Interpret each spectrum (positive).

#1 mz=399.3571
strong (>30%): 296.2938 [C19H38NO+]
medium (5-30%): 297.2971 281.2451 [C18H33O2+]
weak (<5%): 298.2999 282.2488
Annotation: Likely pendecamaine, CCCCCCCCCCCCCCCC(=O)NCCC[N+](C)(C)CC(=O)[O-] or a close isomer (C23H46N2O3, [M+H]+). RT 7.5 min.
Candidates for C23H46N2O3 [M+H]+, with the chance of each: pendecamaine, CCCCCCCCCCCCCCCC(=O)NCCC[N+](C)(C)CC(=O)[O-] 80% | something else 20%

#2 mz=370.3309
strong (>30%): 281.2457 [C18H33O2+ loss of C4H11NO]
medium (5-30%): 282.2509 282.2760 [C18H36NO+ loss of C4H8O2] 370.3306 [C22H44NO3+ (precursor)]
weak (<5%): 283.2499 99.0451 [C5H7O2+] 96.0876
Annotation: Ion C22H44NO3+, likely [M]+ of C22H44NO3; structure open. RT 7.6 min.
Candidates for C22H44NO3 [M]+, with the chance of each: CCCCCCC=CCCCCCCCC(=O)OCC[N+](C)(C)CCO (in silico) 19% | something else 81%

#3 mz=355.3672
strong (>30%): 296.2928 [C19H38NO+ loss of C3H9N] 269.2458
medium (5-30%): 297.2955
weak (<5%): 298.2975
Annotation: [M]+ of C22H47N2O; a weak lead is 3-(hexadecanoylamino)propyl-trimethylazanium, CCCCCCCCCCCCCCCC(=O)NCCC[N+](C)(C)C or something close to it. Class: Fatty Acyls. RT 7.7 min.
Candidates for C22H47N2O [M]+, with the chance of each: 3-(hexadecanoylamino)propyl-trimethylazanium, CCCCCCCCCCCCCCCC(=O)NCCC[N+](C)(C)C 51% | something else 49%

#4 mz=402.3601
strong (>30%): 283.2642 [C18H35O2+]
medium (5-30%): 284.2658 402.3573 [C23H48NO4+ (precursor)]
weak (<5%): 285.2686
Annotation: Likely 2-hexadecanoyloxyethyl-bis(2-hydroxyethyl)-methylazanium, CCCCCCCCCCCCCCCC(=O)OCC[N+](C)(CCO)CCO or a close isomer (C23H48NO4, [M]+). RT 7.9 min.
Candidates, with the chance of each: 2-hexadecanoyloxyethyl-bis(2-hydroxyethyl)-methylazanium, CCCCCCCCCCCCCCCC(=O)OCC[N+](C)(CCO)CCO as [M]+ 70% | 2-[2-[2-(methylamino)ethoxy]ethoxy]ethyl hexadecanoate, CCCCCCCCCCCCCCCC(=O)OCCOCCOCCNC as [M+H]+ 3% | something else 27%

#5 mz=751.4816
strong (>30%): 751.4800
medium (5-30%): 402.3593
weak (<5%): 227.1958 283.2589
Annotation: Composition C36H72NaO14+; not identified further. This ion alone may not settle the call. RT 8.0 min.

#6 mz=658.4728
strong (>30%): 227.2003 [C14H27O2+]
medium (5-30%): 228.2007 658.4653 [C32H68NO12+ (precursor)]
weak (<5%): 221.1330
Annotation: Ion formula probably C32H68NO12+. This ion alone may not settle the call. RT 8.0 min.

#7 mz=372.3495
strong (>30%): 283.2647 [C18H35O2+ loss of C4H11NO]
medium (5-30%): 284.2663 372.3468 [C22H46NO3+ (precursor)]
weak (<5%): 313.2724 285.2686 283.8153 310.3094
Annotation: [M]+ of C22H46NO3; a weak lead is 2-hexadecanoyloxyethyl-(2-hydroxyethyl)-dimethylazanium, CCCCCCCCCCCCCCCC(=O)OCC[N+](C)(C)CCO or something close to it. RT 8.1 min.
Candidates for C22H46NO3 [M]+, with the chance of each: 2-hexadecanoyloxyethyl-(2-hydroxyethyl)-dimethylazanium, CCCCCCCCCCCCCCCC(=O)OCC[N+](C)(C)CCO 63% | something else 37%

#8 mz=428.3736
strong (>30%): 309.2785 [C20H37O2+]
medium (5-30%): 310.2801 428.3727 [C25H50NO4+ (precursor)]
weak (<5%): 311.2843
Annotation: [M]+ of C25H50NO4; a weak lead is CCCCCCCCC=CCCCCCCCC(=O)OCC[N+](C)(CCO)CCO or something close to it. RT 8.1 min.
Candidates for C25H50NO4 [M]+, with the chance of each: CCCCCCCCC=CCCCCCCCC(=O)OCC[N+](C)(CCO)CCO 59% | something else 41%

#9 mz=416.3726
strong (>30%): 297.2783 [C19H37O2+]
medium (5-30%): 298.2806 416.3741 [C24H50NO4+ (precursor)]
weak (<5%): 293.1287 299.2883
Annotation: Ion formula probably C24H50NO4+. RT 8.2 min.
Candidates for C24H50NO4 [M]+, with the chance of each: CCCCCCCCCCCCCCCCC(=O)OCC[N+](C)(CCO)CCO (in silico) 11% | something else 89%

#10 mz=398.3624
strong (>30%): 309.2779 [C20H37O2+ loss of C4H11NO]
medium (5-30%): 310.2822 398.3613 [C24H48NO3+ (precursor)]
weak (<5%): 311.2844
Annotation: [M]+ of C24H48NO3; a weak lead is CCCCCCCCC=CCCCCCCCC(=O)OCC[N+](C)(C)CCO or something close to it. Class: Fatty Acyls. RT 8.3 min.
Candidates for C24H48NO3 [M]+, with the chance of each: CCCCCCCCC=CCCCCCCCC(=O)OCC[N+](C)(C)CCO 58% | something else 42%

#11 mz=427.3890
strong (>30%): 324.3248 [C21H42NO+]
medium (5-30%): 325.3281 309.2771 [C20H37O2+]
weak (<5%): 310.2814 326.3293
Annotation: [M+H]+ of C25H50N2O3; a weak lead is carboxymethyl-dimethyl-[3-(octadecanoylamino)propyl]azanium, CCCCCCCCCCCCCCCCCC(=O)NCCC[N+](C)(C)CC(=O)[O-] or something close to it. RT 8.3 min.
Candidates for C25H50N2O3 [M+H]+, with the chance of each: carboxymethyl-dimethyl-[3-(octadecanoylamino)propyl]azanium, CCCCCCCCCCCCCCCCCC(=O)NCCC[N+](C)(C)CC(=O)[O-] 68% | CC(C)CCCCCCCCCCCCCCC(=O)NCCC[N+](C)(C)CC(=O)[O-] 6% | something else 26%

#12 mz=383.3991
strong (>30%): 324.3245 [C21H42NO+ loss of C3H9N]
medium (5-30%): 325.3273 297.2766
weak (<5%): 283.2640 326.3320
Annotation: [M]+ of C24H51N2O; a weak lead is trimethyl-[3-(octadecanoylamino)propyl]azanium, CCCCCCCCCCCCCCCCCC(=O)NCCC[N+](C)(C)C or something close to it. RT 8.4 min.
Candidates for C24H51N2O [M]+, with the chance of each: trimethyl-[3-(octadecanoylamino)propyl]azanium, CCCCCCCCCCCCCCCCCC(=O)NCCC[N+](C)(C)C 42% | trimethyl-[2-[methyl(octadecanoyl)amino]ethyl]azanium, CCCCCCCCCCCCCCCCCC(=O)N(C)CC[N+](C)(C)C 4% | something else 54%

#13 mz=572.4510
strong (>30%): 283.2614 [C18H35O2+] 215.1271 [C11H19O4+]
medium (5-30%): 572.4476 [C32H62NO7+ (precursor)] 284.2642 216.1308
weak (<5%): 371.2388 [C20H35O6+] 217.1356 285.2679 125.0953 213.1136
Annotation: Ion formula probably C32H62NO7+. RT 8.5 min.
Candidates for C32H62NO7 [M]+, with the chance of each: CCCCCCCCCCCCCCCC(=O)OCC[N+](C)(CCO)CCOC(=O)CCCCCCCC(=O)O (in silico) 14% | something else 86%

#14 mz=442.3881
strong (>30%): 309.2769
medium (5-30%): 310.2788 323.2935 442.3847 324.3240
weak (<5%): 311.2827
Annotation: Tentative formulas, best first: C26H52NO4+, score 0.54. If C26H52NO4+: main product ions: 324.3240 C21H42NO+, 323.2935 C21H39O2+, 309.2769 C20H37O2+. RT 8.6 min.

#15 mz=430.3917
strong (>30%): 311.2958 [C20H39O2+] 312.2978
medium (5-30%): 430.3886 [C25H52NO4+ (precursor)]
weak (<5%): 313.2997
Annotation: [M]+ of C25H52NO4; a weak lead is bis(2-hydroxyethyl)-methyl-(2-octadecanoyloxyethyl)azanium, CCCCCCCCCCCCCCCCCC(=O)OCC[N+](C)(CCO)CCO or something close to it. RT 8.7 min.
Candidates, with the chance of each: bis(2-hydroxyethyl)-methyl-(2-octadecanoyloxyethyl)azanium, CCCCCCCCCCCCCCCCCC(=O)OCC[N+](C)(CCO)CCO as [M]+ 62% | 2-(2-prop-2-enoxyethoxy)ethyl octadecanoate, C=CCOCCOCCOC(=O)CCCCCCCCCCCCCCCCC as [M+NH4]+ 4% | 2-[2-[2-(methylamino)ethoxy]ethoxy]ethyl octadecanoate, CCCCCCCCCCCCCCCCCC(=O)OCCOCCOCCNC as [M+H]+ 3% | something else 31%

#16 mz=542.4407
strong (>30%): 283.2614 [C18H35O2+] 215.1269 [C11H19O4+] 284.2648
medium (5-30%): 542.4377 [C31H60NO6+ (precursor)] 216.1294
Annotation: Ion formula probably C31H60NO6+. RT 8.7 min.
Candidates for C31H60NO6 [M]+, with the chance of each: CCCCCCCCCCCCCCCC(=O)OCC[N+](C)(C)CCOC(=O)CCCCCCCC(=O)O (in silico) 15% | something else 85%

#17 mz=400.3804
strong (>30%): 311.2956 [C20H39O2+ loss of C4H11NO] 312.2976
medium (5-30%): 400.3787 [C24H50NO3+ (precursor)]
weak (<5%): 313.2993 341.3029
Annotation: [M]+ of C24H50NO3; a weak lead is 2-hydroxyethyl-dimethyl-(2-octadecanoyloxyethyl)azanium, CCCCCCCCCCCCCCCCCC(=O)OCC[N+](C)(C)CCO or something close to it. RT 8.8 min.
Candidates for C24H50NO3 [M]+, with the chance of each: 2-hydroxyethyl-dimethyl-(2-octadecanoyloxyethyl)azanium, CCCCCCCCCCCCCCCCCC(=O)OCC[N+](C)(C)CCO 59% | something else 41%

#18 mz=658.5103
strong (>30%): 133.0862 [C6H13O3+] 177.1113 [C8H17O4+]
medium (5-30%): 221.1369 [C10H21O5+] 641.4808 [C33H69O11+ loss of NH3] 658.5040 [C33H72NO11+ (precursor)] 183.2114 [C13H27+] 642.4840 [C32H68NO11+ loss of CH4] 459.2761 [C20H43O11+] 271.2622 [C17H35O2+] 315.2892 [C19H39O3+] 227.2359 [C15H31O+] 127.1479 [C9H19+] 265.1635 [C12H25O6+] 117.0901 [C6H13O2+] 175.0943 178.1178 656.4675 239.1472 [C10H23O6+] 113.1305 [C8H17+] 643.5013
weak (<5%): 309.1841 [C21H25O2+] 283.1785
Annotation: [M+NH4]+ of C33H68O11; a weak lead is C13-Alcohol-10-ethoxylate, CCCCCCCCCCCCCOCCOCCOCCOCCOCCOCCOCCOCCOCCOCCO or something close to it. Class: Organooxygen compounds. RT 8.8 min.
Candidates for C33H68O11 [M+NH4]+, with the chance of each: C13-Alcohol-10-ethoxylate, CCCCCCCCCCCCCOCCOCCOCCOCCOCCOCCOCCOCCOCCOCCO 41% | CC(C)CCCCCCCCCCOCCOCCOCCOCCOCCOCCOCCOCCOCCOCCO 4% | something else 55%

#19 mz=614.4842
strong (>30%): 177.1118 [C8H17O4+] 133.0855 [C6H13O3+] 597.4562 [C31H65O10+ loss of NH3] 415.2523 [C18H39O10+] 183.2105 [C13H27+]
medium (5-30%): 221.1380 [C10H21O5+] 614.4795 [C31H68NO10+ (precursor)] 612.4448 315.2853 271.2628 [C17H35O2+] 598.4580 227.2359 [C15H31O+] 175.0938 265.1639 [C12H25O6+] 416.2539 316.2930 178.1137 134.0907 283.1735 [C12H27O7+] 371.2273 [C16H35O9+] 179.1257 [C8H19O4+] 309.1910 [C14H29O7+]
Annotation: [M+NH4]+ of C31H64O10; a weak lead is CCCCCCCCCCCCCOCCOCCOCCOCCOCCOCCOCCOCCOCCO or something close to it. Class: Organooxygen compounds. RT 8.9 min.
Candidates for C31H64O10 [M+NH4]+, with the chance of each: CCCCCCCCCCCCCOCCOCCOCCOCCOCCOCCOCCOCCOCCO 37% | CC(C)CCCCCCCCCCOCCOCCOCCOCCOCCOCCOCCOCCOCCO 6% | CCCCCCCCCCC(C)COCCOCCOCCOCCOCCOCCOCCOCCOCCO 4% | something else 53%

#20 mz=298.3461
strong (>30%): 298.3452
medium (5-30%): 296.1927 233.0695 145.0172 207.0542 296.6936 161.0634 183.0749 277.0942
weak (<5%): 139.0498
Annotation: Ion formula probably C20H44N+. RT 8.9 min.

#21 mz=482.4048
strong (>30%): 133.0848 177.1110 283.1757 [C12H27O7+]
medium (5-30%): 195.1216 [C8H19O5+] 465.3804 [C25H53O7+ loss of NH3] 239.1487 [C10H23O6+] 271.2624 252.1671 183.2126 [C13H27+] 466.3809 284.1772 315.2881 134.0875 421.3502 [C23H49O6+ loss of C2H7NO] 141.1622 [C10H21+] 227.2382 [C15H31O+] 178.1131 221.1311
Annotation: Ion C25H56NO7+, likely [M+NH4]+ of C25H52O7; structure open. RT 9.0 min.
Candidates for C25H52O7 [M+NH4]+, with the chance of each: CCCCCCCCCCCCCOCCOCCOCCOCCOCCOCCO 24% | CCCCCCCCCCCC(C)OCCOCCOCCOCCOCCOCCO (in silico) 8% | something else 68%

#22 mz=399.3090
strong (>30%): 399.3090 [C21H44NaO5+ (precursor)] 311.2939 [C20H39O2+ loss of CH5NaO3]
medium (5-30%): 312.2965
weak (<5%): 313.2995
Annotation: [M+Na]+ of C21H44O5; a weak lead is 2-[2-[2-(2-tridecan-7-yloxyethoxy)ethoxy]ethoxy]ethanol, CCCCCCC(CCCCCC)OCCOCCOCCOCCO or something close to it. This ion alone may not settle the call. RT 9.0 min.

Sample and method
Source given for the study: Homo sapiens
MS platform: maXis
Material: child mattress dust
Health: no asthma
Title: Mattress Dust
Keywords: asthma
Accession: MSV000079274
